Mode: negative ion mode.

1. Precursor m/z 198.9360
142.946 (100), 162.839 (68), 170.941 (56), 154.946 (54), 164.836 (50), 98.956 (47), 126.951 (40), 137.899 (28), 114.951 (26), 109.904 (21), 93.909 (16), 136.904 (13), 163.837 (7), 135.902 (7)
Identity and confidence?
Likely inorganic or metal-containing ion. RT = 7.7 min Energy setting: 30.

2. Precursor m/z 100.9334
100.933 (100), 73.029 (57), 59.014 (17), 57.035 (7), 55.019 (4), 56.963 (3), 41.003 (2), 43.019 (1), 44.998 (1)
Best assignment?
Unassigned. The spectrum may be mixed. RT = 7.7 min Energy setting: 30.

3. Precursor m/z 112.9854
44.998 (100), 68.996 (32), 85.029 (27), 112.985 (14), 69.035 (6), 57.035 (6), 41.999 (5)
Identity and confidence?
Composition C2F3O2-; not identified further. Much of the strong signal is not assigned to this ion. RT = 7.7 min Energy setting: 30.

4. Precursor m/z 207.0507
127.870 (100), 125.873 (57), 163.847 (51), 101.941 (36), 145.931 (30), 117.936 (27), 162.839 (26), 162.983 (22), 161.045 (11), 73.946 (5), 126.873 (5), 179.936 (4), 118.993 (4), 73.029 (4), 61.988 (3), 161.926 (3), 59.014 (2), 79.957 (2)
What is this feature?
Composition C7H11O7-; not identified further. Much of the strong signal is not assigned to this ion. The spectrum may be mixed. RT = 7.7 min Energy setting: 30.

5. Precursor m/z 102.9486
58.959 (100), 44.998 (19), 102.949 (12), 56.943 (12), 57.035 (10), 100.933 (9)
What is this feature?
Likely inorganic or metal-containing ion. RT = 7.7 min Energy setting: 30.

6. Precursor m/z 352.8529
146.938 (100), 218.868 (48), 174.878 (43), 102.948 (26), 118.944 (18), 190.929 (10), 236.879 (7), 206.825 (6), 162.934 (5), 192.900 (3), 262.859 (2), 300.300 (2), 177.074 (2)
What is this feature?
Likely inorganic or metal-containing ion. RT = 7.7 min Energy setting: 30.

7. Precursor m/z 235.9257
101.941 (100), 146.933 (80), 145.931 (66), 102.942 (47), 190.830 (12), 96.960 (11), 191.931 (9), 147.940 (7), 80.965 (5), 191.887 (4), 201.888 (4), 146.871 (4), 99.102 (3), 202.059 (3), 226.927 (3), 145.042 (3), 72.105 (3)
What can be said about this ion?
Likely inorganic or metal-containing ion. RT = 7.7 min Energy setting: 30.

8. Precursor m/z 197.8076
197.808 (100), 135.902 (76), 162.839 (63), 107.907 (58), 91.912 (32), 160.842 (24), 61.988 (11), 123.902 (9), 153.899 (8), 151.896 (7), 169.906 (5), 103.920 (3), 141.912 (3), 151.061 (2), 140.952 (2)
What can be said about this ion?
Likely inorganic or metal-containing ion. The spectrum may be mixed. RT = 7.7 min Energy setting: 30.

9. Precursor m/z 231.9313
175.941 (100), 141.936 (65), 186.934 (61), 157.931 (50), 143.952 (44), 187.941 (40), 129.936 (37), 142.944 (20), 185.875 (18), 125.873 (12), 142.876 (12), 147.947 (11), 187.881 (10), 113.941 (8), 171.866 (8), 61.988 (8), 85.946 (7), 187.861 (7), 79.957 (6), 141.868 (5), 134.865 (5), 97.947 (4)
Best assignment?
Likely inorganic or metal-containing ion. RT = 7.7 min Energy setting: 30.

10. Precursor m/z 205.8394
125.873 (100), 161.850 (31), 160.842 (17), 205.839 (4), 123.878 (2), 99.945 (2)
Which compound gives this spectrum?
Likely inorganic or metal-containing ion. RT = 7.7 min Energy setting: 30.

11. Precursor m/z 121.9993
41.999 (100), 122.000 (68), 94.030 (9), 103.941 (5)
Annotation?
Best ion formula, uncertain: C4N3O2-. A better scan would help confirm this. RT = 7.7 min Energy setting: 30.

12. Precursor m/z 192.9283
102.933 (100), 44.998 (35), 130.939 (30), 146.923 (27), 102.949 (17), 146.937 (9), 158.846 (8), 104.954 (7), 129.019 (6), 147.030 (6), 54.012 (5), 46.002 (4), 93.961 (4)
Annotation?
Likely inorganic or metal-containing ion. RT = 7.7 min Energy setting: 30.

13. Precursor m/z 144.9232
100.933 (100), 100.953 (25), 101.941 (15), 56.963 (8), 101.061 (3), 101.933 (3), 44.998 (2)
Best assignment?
Likely inorganic or metal-containing ion. RT = 7.6 min Energy setting: 30.

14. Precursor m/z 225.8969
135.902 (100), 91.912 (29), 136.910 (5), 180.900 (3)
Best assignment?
Likely inorganic or metal-containing ion. RT = 7.7 min Energy setting: 30.

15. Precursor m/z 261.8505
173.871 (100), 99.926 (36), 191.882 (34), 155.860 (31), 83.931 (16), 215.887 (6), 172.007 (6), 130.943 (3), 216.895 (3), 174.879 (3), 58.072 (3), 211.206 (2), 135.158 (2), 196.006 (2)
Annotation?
Likely inorganic or metal-containing ion. RT = 7.7 min Energy setting: 30.

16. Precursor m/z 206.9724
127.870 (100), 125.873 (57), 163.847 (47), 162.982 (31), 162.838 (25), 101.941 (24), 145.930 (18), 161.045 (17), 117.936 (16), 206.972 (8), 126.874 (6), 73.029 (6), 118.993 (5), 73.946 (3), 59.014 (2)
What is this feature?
Likely inorganic or metal-containing ion. The spectrum may be mixed. RT = 7.7 min Energy setting: 30.

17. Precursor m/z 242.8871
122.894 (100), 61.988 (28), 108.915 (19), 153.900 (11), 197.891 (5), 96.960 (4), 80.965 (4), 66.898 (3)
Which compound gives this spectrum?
Likely inorganic or metal-containing ion. RT = 7.7 min Energy setting: 30.

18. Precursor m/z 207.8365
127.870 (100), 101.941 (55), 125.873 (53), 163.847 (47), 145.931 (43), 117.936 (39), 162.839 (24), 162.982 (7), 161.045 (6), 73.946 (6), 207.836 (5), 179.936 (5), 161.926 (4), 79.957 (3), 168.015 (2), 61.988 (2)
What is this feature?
Likely inorganic or metal-containing ion. The spectrum may be mixed. RT = 7.7 min Energy setting: 30.

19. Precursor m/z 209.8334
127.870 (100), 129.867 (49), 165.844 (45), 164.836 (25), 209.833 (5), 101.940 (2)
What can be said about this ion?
Likely inorganic or metal-containing ion. RT = 7.6 min Energy setting: 30.

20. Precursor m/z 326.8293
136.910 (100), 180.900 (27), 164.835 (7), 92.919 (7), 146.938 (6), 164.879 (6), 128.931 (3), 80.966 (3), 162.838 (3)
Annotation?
Likely inorganic or metal-containing ion. RT = 7.7 min Energy setting: 30.

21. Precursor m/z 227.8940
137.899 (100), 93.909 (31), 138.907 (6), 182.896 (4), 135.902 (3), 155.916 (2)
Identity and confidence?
Likely inorganic or metal-containing ion. RT = 7.7 min Energy setting: 30.

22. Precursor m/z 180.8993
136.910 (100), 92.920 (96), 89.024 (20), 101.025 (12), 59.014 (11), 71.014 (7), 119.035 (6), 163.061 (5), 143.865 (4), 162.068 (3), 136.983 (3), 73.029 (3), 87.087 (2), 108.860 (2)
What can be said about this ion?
Likely inorganic or metal-containing ion. RT = 7.7 min Energy setting: 30.

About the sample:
Source: Mus musculus
Mass spectrometer: Thermo Orbitrap Exploris 120
Time: 8 weeks
Treatment: sodium fluoride (gavage)
Dose: 24 mg/kg
Extract: 80% methanol-water
Strain: C57BL/6J
Material: ileal contents
Project: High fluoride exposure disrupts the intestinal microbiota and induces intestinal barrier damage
